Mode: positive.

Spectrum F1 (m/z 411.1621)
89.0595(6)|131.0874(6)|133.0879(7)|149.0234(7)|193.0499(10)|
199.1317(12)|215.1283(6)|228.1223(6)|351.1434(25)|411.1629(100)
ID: By mass alone: 89.0595 C4H9O2+. Commonly read as 89.0595 (polyethylene glycol unit), though other structures fit. Formula: undetermined. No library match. Elutes at 166 s.

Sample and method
Organism: Homo sapiens
Mass spectrometer: maXis
Material: feces (swab extract)
Extract: 90% ethanol
Data set: AMG 500 09202016
